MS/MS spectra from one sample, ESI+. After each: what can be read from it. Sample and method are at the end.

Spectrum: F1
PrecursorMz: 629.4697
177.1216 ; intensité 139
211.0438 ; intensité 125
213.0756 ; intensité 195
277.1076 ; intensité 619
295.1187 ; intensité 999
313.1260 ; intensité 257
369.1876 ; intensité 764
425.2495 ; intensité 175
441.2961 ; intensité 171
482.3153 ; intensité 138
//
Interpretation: Best ion formula, uncertain: C34H65N2O8+. Another ion of the same compound would help confirm this. Eluted at 14.0 min.

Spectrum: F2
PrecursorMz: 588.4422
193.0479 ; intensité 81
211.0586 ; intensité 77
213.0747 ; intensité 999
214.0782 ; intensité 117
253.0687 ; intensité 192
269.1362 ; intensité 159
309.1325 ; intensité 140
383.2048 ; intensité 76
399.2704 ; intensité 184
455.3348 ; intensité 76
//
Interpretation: C32H62NO8+; most likely C32H58O8 as [M+NH4]+. No structure assigned. A better scan would help confirm this. Eluted at 13.9 min.
Ranked candidates for C32H58O8 [M+NH4]+: tris(2-ethylhexyl) 2-acetyloxypropane-1,2,3-tricarboxylate, CCCCC(CC)COC(=O)CC(CC(=O)OCC(CC)CCCC)(OC(C)=O)C(=O)OCC(CC)CCCC: 21%; something else: 79%

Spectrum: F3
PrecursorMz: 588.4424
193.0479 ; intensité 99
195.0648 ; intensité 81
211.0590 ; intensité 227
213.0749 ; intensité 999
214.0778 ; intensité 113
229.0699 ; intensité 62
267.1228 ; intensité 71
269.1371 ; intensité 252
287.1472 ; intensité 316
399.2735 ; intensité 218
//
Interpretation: Peaks explained: 287.1472 C14H23O6+, 269.1371 C14H21O5+, 213.0749 C10H13O5+, 211.0590 C10H11O5+. C32H62NO8+; most likely C32H58O8 as [M+NH4]+. No structure assigned. Eluted at 14.0 min.
Ranked candidates for C32H58O8 [M+NH4]+: tris(2-ethylhexyl) 2-acetyloxypropane-1,2,3-tricarboxylate, CCCCC(CC)COC(=O)CC(CC(=O)OCC(CC)CCCC)(OC(C)=O)C(=O)OCC(CC)CCCC: 29%; something else: 71%

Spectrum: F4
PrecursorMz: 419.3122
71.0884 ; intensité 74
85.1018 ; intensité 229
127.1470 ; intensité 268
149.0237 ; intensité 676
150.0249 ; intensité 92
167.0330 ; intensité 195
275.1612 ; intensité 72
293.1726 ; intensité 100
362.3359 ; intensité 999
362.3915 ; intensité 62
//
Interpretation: Ion formula C26H43O4+; adduct and structure open. Likely class: Benzene and substituted derivatives. A better scan would help confirm this. Eluted at 13.9 min.

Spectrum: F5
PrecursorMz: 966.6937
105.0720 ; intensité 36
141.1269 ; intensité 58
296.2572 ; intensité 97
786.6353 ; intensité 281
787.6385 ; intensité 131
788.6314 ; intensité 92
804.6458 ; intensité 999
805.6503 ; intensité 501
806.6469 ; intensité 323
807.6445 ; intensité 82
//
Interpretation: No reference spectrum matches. No confident formula. Mass differences fit C6H10O5 to 804.6458, C6H12O6 to 786.6353. Eluted at 13.9 min.

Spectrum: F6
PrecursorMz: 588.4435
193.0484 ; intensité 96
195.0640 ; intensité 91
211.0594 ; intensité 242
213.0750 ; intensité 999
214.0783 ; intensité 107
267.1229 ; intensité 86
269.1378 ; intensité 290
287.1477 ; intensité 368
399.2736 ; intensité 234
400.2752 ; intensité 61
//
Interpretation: Main product ions: 399.2736 C22H39O6+, 287.1477 C14H23O6+, 269.1378 C14H21O5+, 213.0750 C10H13O5+, 211.0594 C10H11O5+, 193.0484 C10H9O4+. C32H62NO8+; most likely C32H58O8 as [M+NH4]+. No structure assigned. Eluted at 14.0 min.
Ranked candidates for C32H58O8 [M+NH4]+: tris(2-ethylhexyl) 2-acetyloxypropane-1,2,3-tricarboxylate, CCCCC(CC)COC(=O)CC(CC(=O)OCC(CC)CCCC)(OC(C)=O)C(=O)OCC(CC)CCCC: 29%; something else: 71%

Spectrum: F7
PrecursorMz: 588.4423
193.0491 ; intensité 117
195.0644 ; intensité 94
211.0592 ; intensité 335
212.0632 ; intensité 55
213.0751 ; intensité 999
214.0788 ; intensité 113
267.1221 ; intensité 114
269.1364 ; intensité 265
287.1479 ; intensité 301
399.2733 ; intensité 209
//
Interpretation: Fragment formulas: 213.0751 C10H13O5+, 211.0592 C10H11O5+. C32H62NO8+; most likely C32H58O8 as [M+NH4]+. No structure assigned. Eluted at 14.0 min.
Ranked candidates for C32H58O8 [M+NH4]+: tris(2-ethylhexyl) 2-acetyloxypropane-1,2,3-tricarboxylate, CCCCC(CC)COC(=O)CC(CC(=O)OCC(CC)CCCC)(OC(C)=O)C(=O)OCC(CC)CCCC: 29%; something else: 71%

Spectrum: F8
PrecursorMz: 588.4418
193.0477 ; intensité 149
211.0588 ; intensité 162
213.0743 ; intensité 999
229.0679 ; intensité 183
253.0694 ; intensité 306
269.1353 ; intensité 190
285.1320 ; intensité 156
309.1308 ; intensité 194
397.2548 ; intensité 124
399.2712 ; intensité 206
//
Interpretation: C32H62NO8+; most likely C32H58O8 as [M+NH4]+. No structure assigned. Eluted at 13.9 min.
Ranked candidates for C32H58O8 [M+NH4]+: tris(2-ethylhexyl) 2-acetyloxypropane-1,2,3-tricarboxylate, CCCCC(CC)COC(=O)CC(CC(=O)OCC(CC)CCCC)(OC(C)=O)C(=O)OCC(CC)CCCC: 29%; something else: 71%

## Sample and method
Source given for the study: eudicotyledons
Mass spectrometer: Maxis II q-TOF
Preparation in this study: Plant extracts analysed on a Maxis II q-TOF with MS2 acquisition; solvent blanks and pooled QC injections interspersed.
Material: stem
Data set: Various plant parts
Accession: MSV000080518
